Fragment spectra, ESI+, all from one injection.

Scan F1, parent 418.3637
{109.0999, 6} "C8H13+";{111.1168, 2};{121.0607, 3};{123.0436, 3};{123.1148, 2};{136.0514, 30};
{137.0592, 71} "C8H9O2+";{138.0668, 26};{139.0722, 6};{149.0581, 3};{149.0972, 5} "C10H13O+";{150.0685, 7};
{161.0604, 5} "C10H9O2+";{163.0768, 6} "C10H11O2+";{164.0767, 3};{175.0747, 12} "C11H11O2+";{175.1094, 3};{176.0802, 4};
{177.0906, 100} "C11H13O2+";{178.0929, 9};{179.1831, 3};{191.1038, 6};{192.1123, 3};{193.1168, 3};
{199.1477, 2};{203.1063, 2};{204.1044, 3};{205.1199, 3};{217.1213, 7} "C14H17O2+";{255.2067, 3};
{262.1924, 4};{313.2055, 3};{331.2098, 4};{332.2691, 3};{400.3322, 67};{401.3360, 21}
Result: Tentative composition C27H48NO2+. This scan alone may not settle the call. Confidence 0.75. Retention 593 s.

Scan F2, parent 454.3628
{172.0453, 54};{200.1998, 100} "C12H26NO+";{227.2034, 43};{283.2613, 54} "C18H35O2+";{305.2807, 68};{306.2873, 40};
{438.3362, 52} "C27H45NNaO2+"
Result: Tentative composition C28H49NNaO2+. This ion alone may not settle the call. Confidence 0.82. Retention 633 s.

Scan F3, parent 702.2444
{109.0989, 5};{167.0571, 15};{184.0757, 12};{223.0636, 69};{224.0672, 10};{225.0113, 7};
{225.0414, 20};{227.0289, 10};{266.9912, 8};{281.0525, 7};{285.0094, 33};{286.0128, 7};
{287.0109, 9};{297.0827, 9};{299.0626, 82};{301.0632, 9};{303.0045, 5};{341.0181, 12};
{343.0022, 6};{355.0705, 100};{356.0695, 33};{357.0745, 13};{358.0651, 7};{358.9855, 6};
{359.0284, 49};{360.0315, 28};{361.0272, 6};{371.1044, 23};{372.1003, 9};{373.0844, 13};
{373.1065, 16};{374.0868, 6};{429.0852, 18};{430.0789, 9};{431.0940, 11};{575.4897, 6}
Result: Reads as siloxane background ion. Confidence 0.95. Retention 754 s.

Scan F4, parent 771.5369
{97.0681, 7};{109.1036, 8};{127.0379, 8};{175.1310, 9} "C9H19O3+";{184.0714, 19};{233.1227, 8};
{243.0809, 7};{277.2184, 11} "C18H29O2+";{309.2427, 9};{313.2769, 17} "C19H37O3+";{321.1707, 9};{493.2283, 7} "C24H39NaO7P+";
{493.2741, 100};{494.2751, 9};{495.2926, 10};{519.2972, 73};{589.4857, 13};{609.4304, 8};
{769.4819, 17}
Result: Tentative composition C44H77NaO7P+. This ion alone may not settle the call. Confidence 0.60. Retention 757 s.

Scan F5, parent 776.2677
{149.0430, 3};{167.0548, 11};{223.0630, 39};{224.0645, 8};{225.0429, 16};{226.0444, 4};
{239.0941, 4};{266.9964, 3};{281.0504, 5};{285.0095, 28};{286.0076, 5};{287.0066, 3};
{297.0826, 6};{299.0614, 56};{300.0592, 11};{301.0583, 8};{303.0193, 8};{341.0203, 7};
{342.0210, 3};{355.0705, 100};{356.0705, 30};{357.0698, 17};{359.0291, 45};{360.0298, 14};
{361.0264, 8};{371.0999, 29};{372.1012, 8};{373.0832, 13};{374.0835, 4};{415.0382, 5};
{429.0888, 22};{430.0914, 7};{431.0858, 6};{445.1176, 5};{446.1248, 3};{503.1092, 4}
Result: Reads as siloxane background ion. This scan alone may not settle the call. Confidence 0.81. Retention 812 s.

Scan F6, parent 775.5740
{109.1021, 27} "C8H13+";{153.0590, 27};{184.0710, 30} "C5H15NO4P+";{342.2848, 40};{389.2341, 28};{466.8466, 34};
{495.2191, 35};{495.2933, 100} "C26H44N2O5P+";{496.2775, 28} "C26H43NO6P+";{521.3079, 36};{613.4923, 35}
Result: Tentative composition C45H80N2O6P+. Confidence 0.69. Retention 838 s.

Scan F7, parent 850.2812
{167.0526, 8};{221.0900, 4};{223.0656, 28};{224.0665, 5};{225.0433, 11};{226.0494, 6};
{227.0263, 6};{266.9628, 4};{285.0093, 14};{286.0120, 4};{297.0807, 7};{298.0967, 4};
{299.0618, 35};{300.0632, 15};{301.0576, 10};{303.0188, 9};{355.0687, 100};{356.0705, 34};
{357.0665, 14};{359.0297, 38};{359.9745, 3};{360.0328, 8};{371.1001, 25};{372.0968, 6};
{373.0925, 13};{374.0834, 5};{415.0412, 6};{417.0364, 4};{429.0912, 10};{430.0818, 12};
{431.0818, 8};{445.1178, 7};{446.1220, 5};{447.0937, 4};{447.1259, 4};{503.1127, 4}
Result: Reads as siloxane background ion. Confidence 0.95. Retention 856 s.

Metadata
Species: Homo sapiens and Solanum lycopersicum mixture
Instrument: maXis
Serum percent: 0
Extract: 70/30 methanol/water, SPE Oasis HLB
Material: mixture of human serum (NIST SRM 1950), human fecal extracts and tomato seedling extract
Title: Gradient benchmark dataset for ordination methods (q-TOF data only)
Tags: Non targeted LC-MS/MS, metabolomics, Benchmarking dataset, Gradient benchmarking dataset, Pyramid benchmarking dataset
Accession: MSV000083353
